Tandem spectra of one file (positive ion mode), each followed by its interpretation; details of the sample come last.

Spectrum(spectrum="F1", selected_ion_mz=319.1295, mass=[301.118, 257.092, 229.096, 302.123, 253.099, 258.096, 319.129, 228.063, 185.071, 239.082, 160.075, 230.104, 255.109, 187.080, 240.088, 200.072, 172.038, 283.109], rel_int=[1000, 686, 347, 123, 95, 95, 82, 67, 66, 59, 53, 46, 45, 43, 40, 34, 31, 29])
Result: Ion C16H19N2O5+, likely [M+H]+ of C16H18N2O5; structure open. It comes off at 0.7 min.
Peak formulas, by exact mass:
319.129 precursor
301.118 C16H17N2O4+
257.092 C14H13N2O3+
253.099 C15H13N2O2+
239.082 C14H11N2O2+
230.104 C10H16NO5+
229.096 C13H13N2O2+
185.071 C11H9N2O+
160.075 C10H10NO+

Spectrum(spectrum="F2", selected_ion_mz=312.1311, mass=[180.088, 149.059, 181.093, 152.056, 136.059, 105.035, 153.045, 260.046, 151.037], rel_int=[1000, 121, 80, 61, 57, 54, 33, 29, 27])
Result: Tentatively N2,N2-Dimethylguanosine, CN(C)c1nc2c(ncn2C2OC(CO)C(O)C2O)c(=O)[nH]1 or a related isomer (C12H17N5O5, [M+H]+). It comes off at 0.7 min.
Candidates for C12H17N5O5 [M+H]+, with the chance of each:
N2,N2-Dimethylguanosine, CN(C)c1nc2c(ncn2C2OC(CO)C(O)C2O)c(=O)[nH]1: 48%
not listed: 52%
Peak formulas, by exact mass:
180.088 C7H10N5O+
149.059 C9H9O2+
105.035 C7H5O+

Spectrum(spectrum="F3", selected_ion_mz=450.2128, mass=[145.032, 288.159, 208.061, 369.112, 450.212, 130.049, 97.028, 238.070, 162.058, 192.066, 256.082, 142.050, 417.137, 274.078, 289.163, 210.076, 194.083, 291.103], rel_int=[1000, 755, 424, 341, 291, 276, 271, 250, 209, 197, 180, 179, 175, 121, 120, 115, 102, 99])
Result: Ion C23H32NO8+, likely [M+H]+ of C23H31NO8; structure open. A better scan would help confirm this. It comes off at 1.1 min.
Peak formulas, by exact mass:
450.212 precursor
288.159 C17H22NO3+
256.082 C11H14NO6+
210.076 C10H12NO4+
208.061 C10H10NO4+
194.083 C10H12NO3+
192.066 C10H10NO3+
142.050 C6H8NO3+
130.049 C5H8NO3+
97.028 C5H5O2+

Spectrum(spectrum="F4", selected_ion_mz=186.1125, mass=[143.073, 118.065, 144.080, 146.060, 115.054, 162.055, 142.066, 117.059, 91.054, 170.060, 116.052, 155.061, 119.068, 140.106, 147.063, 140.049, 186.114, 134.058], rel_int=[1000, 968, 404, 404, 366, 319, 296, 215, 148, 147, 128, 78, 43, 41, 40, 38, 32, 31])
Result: Best ion formula, uncertain: C9H16NO3+. Much of the strong signal is not assigned to this ion. It comes off at 1.3 min.

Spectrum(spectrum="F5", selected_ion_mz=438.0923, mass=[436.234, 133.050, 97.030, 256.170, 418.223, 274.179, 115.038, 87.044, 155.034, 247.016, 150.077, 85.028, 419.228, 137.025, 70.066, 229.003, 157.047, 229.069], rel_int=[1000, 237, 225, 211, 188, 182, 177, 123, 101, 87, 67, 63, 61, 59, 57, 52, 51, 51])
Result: Small ions: 87.044 C4H7O2+, 70.066 C4H8N+. It comes off at 1.7 min.

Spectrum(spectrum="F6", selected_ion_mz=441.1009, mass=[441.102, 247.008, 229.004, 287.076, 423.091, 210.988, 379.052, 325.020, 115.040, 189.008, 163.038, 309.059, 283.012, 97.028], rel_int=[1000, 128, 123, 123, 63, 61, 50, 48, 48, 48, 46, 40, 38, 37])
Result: Best ion formula, uncertain: C15H25N2O9S2+. A better scan would help confirm this. It comes off at 1.8 min.
Candidates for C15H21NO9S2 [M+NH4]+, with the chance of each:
Gluconasturtiin, O=S(=O)(O)ON=C(CCc1ccccc1)SC1OC(CO)C(O)C(O)C1O: 14%
O=S(=O)(O)OC(CCc1ccccc1)=NSC1OC(CO)C(O)C(O)C1O: 4%
not listed: 82%
Peak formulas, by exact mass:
441.102 precursor
423.091 C15H23N2O8S2+
379.052 C14H19O8S2+
309.059 C10H17N2O5S2+
229.004 C5H9O8S+
189.008 C3H9O7S+
163.038 C5H11N2S2+
115.040 C5H7O3+
97.028 C5H5O2+

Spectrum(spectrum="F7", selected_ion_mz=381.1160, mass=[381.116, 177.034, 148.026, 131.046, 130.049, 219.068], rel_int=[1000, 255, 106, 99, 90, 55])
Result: Tentative formulas, best first: C13H21N2O11+ (score 0.36, explains 100%). It comes off at 2.5 min.

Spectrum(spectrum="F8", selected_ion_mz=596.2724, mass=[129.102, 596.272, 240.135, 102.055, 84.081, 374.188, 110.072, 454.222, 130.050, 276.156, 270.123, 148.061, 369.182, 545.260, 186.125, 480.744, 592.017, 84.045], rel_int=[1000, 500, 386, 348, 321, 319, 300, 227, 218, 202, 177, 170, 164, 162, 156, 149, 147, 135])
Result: Small ions: 102.055 C4H8NO2+, 84.081 C5H10N+. It comes off at 2.9 min.

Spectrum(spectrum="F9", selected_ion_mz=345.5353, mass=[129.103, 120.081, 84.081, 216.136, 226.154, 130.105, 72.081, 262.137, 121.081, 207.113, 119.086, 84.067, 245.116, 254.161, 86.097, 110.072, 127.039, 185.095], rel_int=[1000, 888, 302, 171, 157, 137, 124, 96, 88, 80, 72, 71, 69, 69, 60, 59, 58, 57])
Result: Small ions: 86.097 C5H12N+, 84.081 C5H10N+, 72.081 C4H10N+. It comes off at 3.1 min.

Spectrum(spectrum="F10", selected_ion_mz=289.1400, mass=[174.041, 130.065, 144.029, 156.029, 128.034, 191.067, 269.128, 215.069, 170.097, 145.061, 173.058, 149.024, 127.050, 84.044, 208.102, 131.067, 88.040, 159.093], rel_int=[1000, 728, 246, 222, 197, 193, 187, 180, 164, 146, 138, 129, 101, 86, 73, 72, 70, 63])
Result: Ion C12H21N2O6+, likely [M+H]+ of C12H20N2O6; structure open. Class: Carboxylic acids and derivatives. It comes off at 3.1 min.
Peak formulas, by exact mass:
215.069 C8H11N2O5+
191.067 C6H11N2O5+
174.041 C6H8NO5+
173.058 C11H9O2+
159.093 C10H11N2+
156.029 C6H6NO4+
149.024 C8H5O3+
145.061 C5H9N2O3+
144.029 C5H6NO4+
130.065 C9H8N+
128.034 C5H6NO3+
127.050 C5H7N2O2+
88.040 C3H6NO2+
84.044 C4H6NO+

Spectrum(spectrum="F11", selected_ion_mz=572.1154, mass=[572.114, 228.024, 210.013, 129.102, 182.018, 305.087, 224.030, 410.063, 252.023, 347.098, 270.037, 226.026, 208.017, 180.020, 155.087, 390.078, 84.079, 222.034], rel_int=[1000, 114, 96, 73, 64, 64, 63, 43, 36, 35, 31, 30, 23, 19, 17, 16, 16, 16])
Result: Losses from the precursor: C6H10O5 to 410.063. Tentative formulas, best first: C18H27N3O16P+ (score 0.09, explains 97%). It comes off at 3.2 min.

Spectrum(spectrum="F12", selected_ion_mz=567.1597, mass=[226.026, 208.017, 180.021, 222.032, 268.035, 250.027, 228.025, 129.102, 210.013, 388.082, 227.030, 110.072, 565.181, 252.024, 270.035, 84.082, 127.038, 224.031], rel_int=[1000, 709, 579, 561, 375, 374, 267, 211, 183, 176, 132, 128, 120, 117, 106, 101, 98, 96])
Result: Small ions: 84.082 C5H10N+. It comes off at 3.2 min.

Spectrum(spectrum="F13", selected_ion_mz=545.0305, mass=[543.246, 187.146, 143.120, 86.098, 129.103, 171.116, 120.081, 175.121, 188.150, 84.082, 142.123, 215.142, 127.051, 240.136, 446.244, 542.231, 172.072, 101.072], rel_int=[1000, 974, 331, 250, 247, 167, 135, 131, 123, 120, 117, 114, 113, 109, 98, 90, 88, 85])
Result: Small ions: 101.072 C4H9N2O+, 86.098 C5H12N+, 84.082 C5H10N+. It comes off at 3.4 min.

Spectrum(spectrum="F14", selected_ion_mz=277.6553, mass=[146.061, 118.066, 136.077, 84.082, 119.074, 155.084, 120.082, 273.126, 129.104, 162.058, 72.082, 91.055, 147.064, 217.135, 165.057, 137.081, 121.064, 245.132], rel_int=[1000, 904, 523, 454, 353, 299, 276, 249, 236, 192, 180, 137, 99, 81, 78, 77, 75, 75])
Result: Small ions: 72.082 C4H10N+. It comes off at 3.4 min.

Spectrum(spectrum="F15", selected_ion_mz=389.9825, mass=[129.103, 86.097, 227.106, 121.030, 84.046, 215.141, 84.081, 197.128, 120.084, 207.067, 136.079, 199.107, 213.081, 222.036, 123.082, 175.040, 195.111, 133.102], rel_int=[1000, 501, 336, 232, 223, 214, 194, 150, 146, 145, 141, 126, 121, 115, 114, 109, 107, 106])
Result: Small ions: 86.097 C5H12N+, 84.081 C5H10N+, 84.046 C4H6NO+. It comes off at 3.4 min.

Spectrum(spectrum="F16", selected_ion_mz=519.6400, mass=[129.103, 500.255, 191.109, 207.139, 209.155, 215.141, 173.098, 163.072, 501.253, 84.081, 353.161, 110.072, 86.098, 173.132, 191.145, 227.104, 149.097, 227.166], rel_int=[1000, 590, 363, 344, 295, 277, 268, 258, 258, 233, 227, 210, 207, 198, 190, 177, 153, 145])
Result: Small ions: 86.098 C5H12N+, 84.081 C5H10N+. It comes off at 3.4 min.

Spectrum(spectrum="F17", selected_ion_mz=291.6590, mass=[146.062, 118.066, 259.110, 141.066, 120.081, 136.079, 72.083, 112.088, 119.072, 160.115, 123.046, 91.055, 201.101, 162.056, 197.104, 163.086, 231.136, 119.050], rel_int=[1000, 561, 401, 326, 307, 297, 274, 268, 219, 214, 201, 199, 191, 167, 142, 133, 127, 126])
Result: Small ions: 91.055 C7H7+, 72.083 C4H10N+. It comes off at 3.4 min.

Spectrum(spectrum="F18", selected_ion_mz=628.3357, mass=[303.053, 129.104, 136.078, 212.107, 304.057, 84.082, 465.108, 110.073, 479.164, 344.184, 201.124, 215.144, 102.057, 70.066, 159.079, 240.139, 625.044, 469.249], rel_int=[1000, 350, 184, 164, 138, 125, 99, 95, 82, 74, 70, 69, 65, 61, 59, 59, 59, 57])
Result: Ion C27H46N7O10+, likely [M+H]+ of C27H45N7O10; structure open. Class: Carboxylic acids and derivatives. A better scan would help confirm this. It comes off at 3.5 min.
Peak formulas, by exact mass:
240.139 C16H18NO+
215.144 C15H19O+
212.107 C14H14NO+
201.124 C9H17N2O3+
136.078 C8H10NO+
129.104 C6H13N2O+
110.073 C5H8N3+
102.057 C4H8NO2+
84.082 C5H10N+
70.066 C4H8N+

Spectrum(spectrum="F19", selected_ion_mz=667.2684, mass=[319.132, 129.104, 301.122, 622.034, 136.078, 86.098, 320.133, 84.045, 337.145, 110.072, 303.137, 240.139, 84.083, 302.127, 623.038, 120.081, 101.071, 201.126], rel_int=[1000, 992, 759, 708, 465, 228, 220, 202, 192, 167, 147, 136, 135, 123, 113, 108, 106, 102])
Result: Small ions: 129.104 C6H13N2O+, 101.071 C4H9N2O+, 86.098 C5H12N+, 84.045 C4H6NO+. It comes off at 3.5 min.

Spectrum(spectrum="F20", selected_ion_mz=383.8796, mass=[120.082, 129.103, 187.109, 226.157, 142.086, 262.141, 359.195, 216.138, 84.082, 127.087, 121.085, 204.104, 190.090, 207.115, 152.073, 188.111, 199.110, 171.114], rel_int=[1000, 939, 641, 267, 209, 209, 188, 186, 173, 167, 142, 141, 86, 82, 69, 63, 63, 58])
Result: Small ions: 120.082 C8H10N+, 84.082 C5H10N+. It comes off at 3.6 min.

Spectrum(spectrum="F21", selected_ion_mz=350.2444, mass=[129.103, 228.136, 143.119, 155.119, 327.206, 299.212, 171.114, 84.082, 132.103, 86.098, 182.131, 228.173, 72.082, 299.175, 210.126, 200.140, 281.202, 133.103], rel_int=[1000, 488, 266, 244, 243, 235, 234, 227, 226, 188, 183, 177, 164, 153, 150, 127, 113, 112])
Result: Small ions: 86.098 C5H12N+, 84.082 C5H10N+, 72.082 C4H10N+. Tentative formulas, best first: C19H32N3O3+ (score 0.38, explains 90%). It comes off at 3.6 min.

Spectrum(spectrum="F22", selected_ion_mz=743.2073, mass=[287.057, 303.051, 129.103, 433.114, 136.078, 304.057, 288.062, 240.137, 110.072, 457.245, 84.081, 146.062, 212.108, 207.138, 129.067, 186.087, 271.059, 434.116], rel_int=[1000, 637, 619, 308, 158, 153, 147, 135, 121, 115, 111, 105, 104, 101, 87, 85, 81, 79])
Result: Small ions: 84.081 C5H10N+. It comes off at 3.7 min.

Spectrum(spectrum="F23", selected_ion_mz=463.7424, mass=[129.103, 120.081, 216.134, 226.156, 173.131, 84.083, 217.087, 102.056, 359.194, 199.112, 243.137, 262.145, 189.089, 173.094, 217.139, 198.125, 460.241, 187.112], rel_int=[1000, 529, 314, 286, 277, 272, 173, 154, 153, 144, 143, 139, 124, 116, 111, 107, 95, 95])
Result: Small ions: 102.056 C4H8NO2+, 84.083 C5H10N+. It comes off at 3.7 min.

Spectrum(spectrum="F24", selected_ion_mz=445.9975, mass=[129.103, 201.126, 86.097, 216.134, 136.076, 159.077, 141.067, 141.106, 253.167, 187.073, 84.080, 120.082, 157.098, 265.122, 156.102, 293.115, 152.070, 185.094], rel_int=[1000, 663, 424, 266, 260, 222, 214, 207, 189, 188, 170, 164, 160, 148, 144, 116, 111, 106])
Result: Small ions: 86.097 C5H12N+, 84.080 C5H10N+. It comes off at 3.7 min.

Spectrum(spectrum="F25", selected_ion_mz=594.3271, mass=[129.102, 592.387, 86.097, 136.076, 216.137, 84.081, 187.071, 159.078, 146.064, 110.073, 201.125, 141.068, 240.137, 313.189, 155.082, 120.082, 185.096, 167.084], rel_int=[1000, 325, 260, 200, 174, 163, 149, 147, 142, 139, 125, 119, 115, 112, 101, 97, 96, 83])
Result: Small ions: 86.097 C5H12N+, 84.081 C5H10N+. It comes off at 3.7 min.

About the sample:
Source given for the study: food metagenome
Mass spectrometer: maXis
This injection: method: C18 reverse phase UHPLC, ESI positive, Bruker maXis impact HD; setting: solid material, frozen; extract: ethanol-water (19:1); food category: food_source_plant; material: Lentils_dry_cooked_NS_as_to_fat_added_in_cooking
Study: GFOP - Food - Beverage - Data set 1
Tags: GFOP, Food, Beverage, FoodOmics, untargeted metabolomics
